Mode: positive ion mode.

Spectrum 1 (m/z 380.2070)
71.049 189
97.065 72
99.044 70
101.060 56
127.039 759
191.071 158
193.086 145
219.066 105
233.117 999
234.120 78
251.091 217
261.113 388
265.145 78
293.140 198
C20H30NO6+; most likely C20H26O6 as [M+NH4]+. No structure assigned. Confidence 0.77. RT = 5.4 min.
Peaks: 71.049: C4H7O+ | 97.065: C6H9O+ | 99.044: C5H7O2+ | 101.060: C5H9O2+ | 127.039: C6H7O3+ | 191.071: C11H11O3+ | 193.086: C11H13O3+ | 219.066: C12H11O4+ | 233.117: C14H17O3+ | 251.091: C13H15O5+ | 261.113: C15H17O4+ | 265.145: C15H21O4+ | 293.140: C16H21O5+ (C4H9NO lost)

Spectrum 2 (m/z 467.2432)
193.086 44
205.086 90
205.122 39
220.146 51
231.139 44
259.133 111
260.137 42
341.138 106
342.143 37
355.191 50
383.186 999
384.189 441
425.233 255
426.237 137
Best ion formula, uncertain: C28H35O6+. Confidence 0.84. RT = 5.5 min.
Peaks: 193.086: C11H13O3+ | 205.086: C12H13O3+ | 231.139: C15H19O2+ | 259.133: C16H19O3+ | 341.138: C20H21O5+ | 355.191: C22H27O4+ | 383.186: C23H27O5+ (C5H8O lost) | 425.233: C26H33O5+ (C2H2O lost)

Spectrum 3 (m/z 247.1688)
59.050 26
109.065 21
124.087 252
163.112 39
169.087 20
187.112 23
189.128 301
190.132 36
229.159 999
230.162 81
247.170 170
Mass differences fit H2O to 229.159. Formula candidates: C16H23O2+ (score 0.85, explains 70%). Assuming C16H23O2+: fragment formulas: 229.159 C16H21O+, 189.128 C13H17O+. RT = 5.5 min

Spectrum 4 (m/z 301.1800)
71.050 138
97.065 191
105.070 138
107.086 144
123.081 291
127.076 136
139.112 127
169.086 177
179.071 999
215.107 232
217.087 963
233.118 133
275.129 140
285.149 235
Best ion formula, uncertain: C19H25O3+. Confidence 0.89. RT = 5.5 min.
Peaks: 71.050: C4H7O+ | 97.065: C6H9O+ | 105.070: C8H9+ | 107.086: C8H11+ | 127.076: C7H11O2+ | 139.112: C9H15O+ | 169.086: C9H13O3+ | 179.071: C10H11O3+ | 215.107: C14H15O2+ (C5H10O lost) | 217.087: C13H13O3+ (C6H12 lost) | 233.118: C14H17O3+ (C5H8 lost) | 285.149: C18H21O3+ (CH4 lost)
Possible structures (probability): 0.04 CC1=CC2c3c(cc(C)c(C(=O)O)c3C)OC(C)(C)C2CC1 as [M+H]+ | 0.04 COc1cc(O)c(C(C)=O)c(O)c1C1C=C(C)CCC1C(C)C as [M+H-H2O]+ | 0.03 COc1cc(C(C)=O)cc2c1OC1(C)CCC(O)C(C)(C)C1C2 as [M+H-H2O]+ | 0.89 none of these

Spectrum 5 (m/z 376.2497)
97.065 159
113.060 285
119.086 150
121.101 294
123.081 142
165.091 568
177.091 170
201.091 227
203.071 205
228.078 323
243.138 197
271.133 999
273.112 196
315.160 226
Small ions: 121.101 C9H13+, 119.086 C9H11+, 113.060 C6H9O2+, 97.065 C6H9O+. Formula candidates: C22H34NO4+ (score 0.16, explains 59%). RT = 5.5 min

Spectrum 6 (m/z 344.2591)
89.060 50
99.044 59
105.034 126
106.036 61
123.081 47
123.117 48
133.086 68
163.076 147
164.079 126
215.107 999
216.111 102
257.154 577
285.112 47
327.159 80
Formula candidates: C22H34NO2+ (score 0.74, explains 57%). If right, neutral C22H33NO2, [M+H]+. Assuming C22H34NO2+: fragments: 257.154 C17H21O2+, 215.107 C14H15O2+, 163.076 C10H11O2+, 123.117 C9H15+, 105.034 C7H5O+, 99.044 C5H7O2+. RT = 5.5 min

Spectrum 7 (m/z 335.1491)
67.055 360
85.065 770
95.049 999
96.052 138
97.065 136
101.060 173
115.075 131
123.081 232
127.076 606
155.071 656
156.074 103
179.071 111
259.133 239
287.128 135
Best ion formula, uncertain: C18H23O6+. Confidence 0.55. RT = 5.5 min.
Peaks: 67.055: C5H7+ | 85.065: C5H9O+ | 95.049: C6H7O+ | 97.065: C6H9O+ | 101.060: C5H9O2+ | 115.075: C6H11O2+ | 127.076: C7H11O2+ | 155.071: C8H11O3+ | 179.071: C10H11O3+ | 259.133: C16H19O3+ (C2H4O3 lost) | 287.128: C17H19O4+ (CH4O2 lost)

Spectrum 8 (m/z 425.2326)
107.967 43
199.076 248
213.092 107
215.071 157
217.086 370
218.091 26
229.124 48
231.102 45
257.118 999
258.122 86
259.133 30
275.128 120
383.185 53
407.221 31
C26H33O5+; most likely C26H32O5 as [M+H]+. No structure assigned. Confidence 0.85. RT = 5.5 min.
Peaks: 199.076: C13H11O2+ | 213.092: C14H13O2+ | 215.071: C13H11O3+ | 217.086: C13H13O3+ | 231.102: C14H15O3+ | 257.118: C16H17O3+ | 275.128: C16H19O4+ | 383.185: C23H27O5+ (C3H6 lost)

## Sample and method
Organism: Homo sapiens
Acquired on: Q Exactive
Preparation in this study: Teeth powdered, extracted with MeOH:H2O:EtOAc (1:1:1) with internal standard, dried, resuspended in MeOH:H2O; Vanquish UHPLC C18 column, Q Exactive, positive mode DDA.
Treatment: peroxymonosulfate bleaching
Material: tooth crown (enamel and dentin)
Method: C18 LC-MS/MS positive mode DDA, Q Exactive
Data set: phase 3 300 human teeth samples
